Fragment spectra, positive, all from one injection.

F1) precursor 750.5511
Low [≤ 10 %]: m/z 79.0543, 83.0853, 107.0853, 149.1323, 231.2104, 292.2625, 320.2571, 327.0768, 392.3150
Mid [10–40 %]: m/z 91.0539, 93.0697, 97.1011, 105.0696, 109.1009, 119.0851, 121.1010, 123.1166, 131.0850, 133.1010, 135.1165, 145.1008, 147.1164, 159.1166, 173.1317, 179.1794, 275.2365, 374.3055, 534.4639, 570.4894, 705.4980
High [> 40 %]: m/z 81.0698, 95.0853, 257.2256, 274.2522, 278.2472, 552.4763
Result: A weak lead: HexCer 37:5;O3, C43H75NO9, [M+H]+. Estimated probability 0.78. Eluted at 734 s.
Fragment ions: m/z 552.4763 C37H62NO2+ | m/z 534.4639 C34H62O4+• | m/z 392.3150 C24H42NO3+ | m/z 374.3055 C24H40NO2+ | m/z 320.2571 C20H34NO2+ | m/z 292.2625 C19H34NO+ | m/z 278.2472 C18H32NO+ | m/z 275.2365 C19H31O+ | m/z 274.2522 C19H32N+ | m/z 257.2256 C19H29+ | m/z 231.2104 C17H27+ | m/z 179.1794 C13H23+ | m/z 173.1317 C13H17+ | m/z 159.1166 C12H15+ | m/z 149.1323 C11H17+ | m/z 147.1164 C11H15+ | m/z 135.1165 C10H15+ | m/z 131.0850 C10H11+ | m/z 123.1166 C9H15+ | m/z 119.0851 C9H11+ | m/z 109.1009 C8H13+ | m/z 107.0853 C8H11+ | m/z 105.0696 C8H9+ | m/z 97.1011 C7H13+ | m/z 95.0853 C7H11+ | m/z 93.0697 C7H9+ | m/z 91.0539 C7H7+ | m/z 83.0853 C6H11+ | m/z 81.0698 C6H9+ | m/z 79.0543 C6H7+

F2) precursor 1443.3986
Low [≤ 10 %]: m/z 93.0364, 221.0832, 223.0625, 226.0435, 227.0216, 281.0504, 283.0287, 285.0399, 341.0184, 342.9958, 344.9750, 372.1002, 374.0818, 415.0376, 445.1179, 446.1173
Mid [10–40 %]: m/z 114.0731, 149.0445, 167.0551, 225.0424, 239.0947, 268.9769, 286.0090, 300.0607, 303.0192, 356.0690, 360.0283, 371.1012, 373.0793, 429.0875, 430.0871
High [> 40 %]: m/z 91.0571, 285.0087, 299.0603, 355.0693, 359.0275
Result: Reads as siloxane background ion. Estimated probability 0.95. Eluted at 766 s.

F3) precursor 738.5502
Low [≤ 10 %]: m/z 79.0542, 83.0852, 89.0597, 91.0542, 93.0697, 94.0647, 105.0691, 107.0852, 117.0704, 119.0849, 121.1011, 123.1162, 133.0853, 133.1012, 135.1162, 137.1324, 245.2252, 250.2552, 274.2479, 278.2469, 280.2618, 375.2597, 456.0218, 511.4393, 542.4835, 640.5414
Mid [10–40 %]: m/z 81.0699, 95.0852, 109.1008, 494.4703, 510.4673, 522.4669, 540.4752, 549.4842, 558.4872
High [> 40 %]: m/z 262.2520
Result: A weak lead: HexCer 36:4;O3, C42H75NO9, [M+H]+. Estimated probability 0.83. Eluted at 747 s.
Fragment ions: m/z 558.4872 C36H64NO3+ | m/z 540.4752 C36H62NO2+ | m/z 510.4673 C35H60NO+ | m/z 494.4703 C35H60N+ | m/z 278.2469 C18H32NO+ | m/z 262.2520 C18H32N+ | m/z 135.1162 C10H15+ | m/z 119.0849 C9H11+ | m/z 109.1008 C8H13+ | m/z 107.0852 C8H11+ | m/z 105.0691 C8H9+ | m/z 95.0852 C7H11+ | m/z 94.0647 C6H8N+ | m/z 93.0697 C7H9+ | m/z 91.0542 C7H7+ | m/z 83.0852 C6H11+ | m/z 81.0699 C6H9+ | m/z 79.0542 C6H7+

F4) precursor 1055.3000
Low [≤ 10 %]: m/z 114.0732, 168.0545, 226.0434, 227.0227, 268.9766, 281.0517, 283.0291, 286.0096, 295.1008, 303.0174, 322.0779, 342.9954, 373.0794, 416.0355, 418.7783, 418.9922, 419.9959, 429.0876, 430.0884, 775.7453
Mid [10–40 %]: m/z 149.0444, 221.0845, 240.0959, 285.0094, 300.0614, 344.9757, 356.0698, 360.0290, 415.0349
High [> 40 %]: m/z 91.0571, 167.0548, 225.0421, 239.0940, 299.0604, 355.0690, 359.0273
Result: Reads as siloxane background ion. Estimated probability 0.95. Eluted at 782 s.

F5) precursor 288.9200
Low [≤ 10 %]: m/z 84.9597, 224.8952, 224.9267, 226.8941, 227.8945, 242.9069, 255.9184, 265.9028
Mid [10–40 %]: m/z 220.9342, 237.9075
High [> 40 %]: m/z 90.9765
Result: Reads as inorganic or metal-containing ion. Estimated probability 0.80. Eluted at 787 s.

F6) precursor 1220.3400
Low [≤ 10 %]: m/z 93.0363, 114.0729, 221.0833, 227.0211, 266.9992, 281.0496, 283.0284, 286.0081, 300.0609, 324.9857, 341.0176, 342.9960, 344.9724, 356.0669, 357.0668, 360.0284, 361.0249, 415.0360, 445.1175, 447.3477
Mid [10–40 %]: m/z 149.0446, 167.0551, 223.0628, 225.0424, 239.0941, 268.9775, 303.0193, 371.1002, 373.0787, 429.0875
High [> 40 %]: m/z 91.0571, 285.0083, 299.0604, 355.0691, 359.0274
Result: Reads as siloxane background ion. Estimated probability 0.95. Eluted at 768 s.

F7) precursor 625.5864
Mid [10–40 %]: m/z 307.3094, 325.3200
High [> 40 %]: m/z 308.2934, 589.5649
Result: Tentatively CCCCCCC(O)CCCCCCCCCCC(=O)NCCNC(=O)CCCCCCCCCCC(O)CCCCCC or a related isomer (C38H76N2O4, [M+H]+). Class: Fatty Acyls. Estimated probability 0.55. Eluted at 727 s.
Fragment ions: m/z 589.5649 C38H73N2O2+ (loss of 2 H2O) | m/z 325.3200 C20H41N2O+ | m/z 308.2934 C20H38NO+ | m/z 307.3094 C20H39N2+
Candidates for C38H76N2O4 [M+H]+, with the chance of each: 0.55 CCCCCCC(O)CCCCCCCCCCC(=O)NCCNC(=O)CCCCCCCCCCC(O)CCCCCC | 0.45 something else

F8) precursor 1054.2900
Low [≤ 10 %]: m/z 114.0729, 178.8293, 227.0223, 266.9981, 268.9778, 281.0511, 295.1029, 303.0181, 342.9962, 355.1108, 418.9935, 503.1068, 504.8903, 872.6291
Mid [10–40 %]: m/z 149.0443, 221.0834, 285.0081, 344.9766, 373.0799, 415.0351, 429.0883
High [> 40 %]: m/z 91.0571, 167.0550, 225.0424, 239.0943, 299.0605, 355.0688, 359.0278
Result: Reads as siloxane background ion. Estimated probability 0.95. Eluted at 769 s.

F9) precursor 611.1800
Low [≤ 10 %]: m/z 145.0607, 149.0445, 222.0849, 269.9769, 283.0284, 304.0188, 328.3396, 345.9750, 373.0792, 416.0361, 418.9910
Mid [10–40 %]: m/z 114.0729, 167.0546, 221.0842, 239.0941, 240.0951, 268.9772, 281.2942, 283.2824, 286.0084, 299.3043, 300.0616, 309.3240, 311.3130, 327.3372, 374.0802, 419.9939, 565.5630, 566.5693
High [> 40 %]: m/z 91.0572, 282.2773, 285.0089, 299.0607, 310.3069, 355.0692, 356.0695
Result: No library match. No confident formula. Low-mass fragments fit 149.0445 C5H9O5+, 145.0607 C5H9N2O3+. Eluted at 733 s.

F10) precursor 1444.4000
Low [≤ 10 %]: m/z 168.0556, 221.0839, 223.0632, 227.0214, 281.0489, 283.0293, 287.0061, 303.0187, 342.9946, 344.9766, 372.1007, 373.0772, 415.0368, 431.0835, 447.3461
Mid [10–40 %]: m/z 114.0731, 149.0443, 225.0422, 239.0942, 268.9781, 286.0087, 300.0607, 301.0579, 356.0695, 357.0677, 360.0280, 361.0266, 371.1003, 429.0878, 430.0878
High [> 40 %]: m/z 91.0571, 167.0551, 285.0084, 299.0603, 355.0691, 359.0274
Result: Reads as siloxane background ion. Estimated probability 0.95. Eluted at 734 s.

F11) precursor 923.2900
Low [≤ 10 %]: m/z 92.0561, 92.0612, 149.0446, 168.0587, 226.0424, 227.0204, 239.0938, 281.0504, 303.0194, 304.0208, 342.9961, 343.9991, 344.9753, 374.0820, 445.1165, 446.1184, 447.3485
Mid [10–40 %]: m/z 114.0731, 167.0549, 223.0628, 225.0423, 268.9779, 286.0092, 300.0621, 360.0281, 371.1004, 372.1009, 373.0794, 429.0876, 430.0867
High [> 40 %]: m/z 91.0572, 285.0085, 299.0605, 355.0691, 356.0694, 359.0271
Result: Reads as siloxane background ion. Estimated probability 0.95. Eluted at 735 s.

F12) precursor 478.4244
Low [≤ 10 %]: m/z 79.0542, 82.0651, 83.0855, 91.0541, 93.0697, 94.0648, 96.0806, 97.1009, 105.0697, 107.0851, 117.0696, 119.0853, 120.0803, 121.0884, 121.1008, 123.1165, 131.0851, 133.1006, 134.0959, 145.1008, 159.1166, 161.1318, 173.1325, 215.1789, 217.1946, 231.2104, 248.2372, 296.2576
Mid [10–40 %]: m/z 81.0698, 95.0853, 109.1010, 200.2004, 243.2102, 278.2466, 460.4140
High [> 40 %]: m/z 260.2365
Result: A weak lead: Cer 30:3;O2, C30H55NO3, [M+H]+. Estimated probability 0.50. Eluted at 722 s.
Fragment ions: m/z 460.4140 C30H54NO2+ (loss of H2O) | m/z 296.2576 C18H34NO2+ | m/z 278.2466 C18H32NO+ | m/z 260.2365 C18H30N+ | m/z 243.2102 C18H27+ | m/z 200.2004 C12H26NO+ | m/z 159.1166 C12H15+ | m/z 131.0851 C10H11+ | m/z 123.1165 C9H15+ | m/z 119.0853 C9H11+ | m/z 117.0696 C9H9+ | m/z 109.1010 C8H13+ | m/z 105.0697 C8H9+ | m/z 96.0806 C6H10N+ | m/z 95.0853 C7H11+ | m/z 93.0697 C7H9+ | m/z 91.0541 C7H7+ | m/z 83.0855 C6H11+ | m/z 82.0651 C5H8N+ | m/z 81.0698 C6H9+ | m/z 79.0542 C6H7+

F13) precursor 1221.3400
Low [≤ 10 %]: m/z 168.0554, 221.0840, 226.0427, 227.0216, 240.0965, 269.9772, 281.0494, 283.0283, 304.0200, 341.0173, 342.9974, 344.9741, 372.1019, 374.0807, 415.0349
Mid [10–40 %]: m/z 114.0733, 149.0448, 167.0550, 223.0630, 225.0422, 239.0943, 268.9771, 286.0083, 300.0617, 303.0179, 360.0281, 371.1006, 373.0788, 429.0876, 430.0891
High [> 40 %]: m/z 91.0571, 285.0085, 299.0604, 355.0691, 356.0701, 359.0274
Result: Reads as siloxane background ion. Estimated probability 0.95. Eluted at 773 s.

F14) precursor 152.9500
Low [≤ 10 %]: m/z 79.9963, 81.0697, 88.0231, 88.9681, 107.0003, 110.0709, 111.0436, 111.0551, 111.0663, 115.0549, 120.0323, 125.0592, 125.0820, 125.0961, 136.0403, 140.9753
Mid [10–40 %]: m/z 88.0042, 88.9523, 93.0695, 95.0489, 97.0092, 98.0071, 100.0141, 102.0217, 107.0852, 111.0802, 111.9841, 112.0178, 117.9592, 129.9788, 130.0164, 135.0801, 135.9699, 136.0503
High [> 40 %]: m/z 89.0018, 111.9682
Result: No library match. No confident formula. Eluted at 797 s.

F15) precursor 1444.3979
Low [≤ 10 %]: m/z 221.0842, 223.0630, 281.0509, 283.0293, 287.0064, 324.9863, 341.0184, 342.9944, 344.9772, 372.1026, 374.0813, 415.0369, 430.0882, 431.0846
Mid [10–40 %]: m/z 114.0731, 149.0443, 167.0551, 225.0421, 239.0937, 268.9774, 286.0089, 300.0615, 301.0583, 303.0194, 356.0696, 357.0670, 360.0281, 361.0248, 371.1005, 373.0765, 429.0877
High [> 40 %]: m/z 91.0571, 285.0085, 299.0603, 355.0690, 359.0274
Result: Reads as siloxane background ion. Estimated probability 0.95. Eluted at 779 s.

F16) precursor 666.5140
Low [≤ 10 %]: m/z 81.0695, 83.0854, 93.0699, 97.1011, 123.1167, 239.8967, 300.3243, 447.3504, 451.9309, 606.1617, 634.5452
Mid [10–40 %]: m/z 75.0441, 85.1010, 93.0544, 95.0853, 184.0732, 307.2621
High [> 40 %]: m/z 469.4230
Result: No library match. Tentative formulas, best first: C35H72NO10+ (82% of fragment height). Top candidate: [M+NH4]+ of C35H68O10. Assuming C35H72NO10+: main product ions: 469.4230 C29H57O4+, 307.2621 C20H35O2+, 300.3243 C19H42NO+, 123.1167 C9H15+, 97.1011 C7H13+, 95.0853 C7H11+, 93.0699 C7H9+, 93.0544 C3H9O3+, 85.1010 C6H13+, 83.0854 C6H11+, 81.0695 C6H9+, 75.0441 C3H7O2+. Eluted at 724 s.

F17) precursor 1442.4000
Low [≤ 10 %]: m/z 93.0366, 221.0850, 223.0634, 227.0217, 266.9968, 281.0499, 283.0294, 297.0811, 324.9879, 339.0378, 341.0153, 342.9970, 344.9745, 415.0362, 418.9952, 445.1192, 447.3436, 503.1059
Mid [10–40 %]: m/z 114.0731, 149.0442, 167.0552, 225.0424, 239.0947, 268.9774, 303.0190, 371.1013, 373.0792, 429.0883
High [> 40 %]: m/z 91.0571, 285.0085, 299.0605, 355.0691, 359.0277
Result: Reads as siloxane background ion. Estimated probability 0.95. Eluted at 780 s.
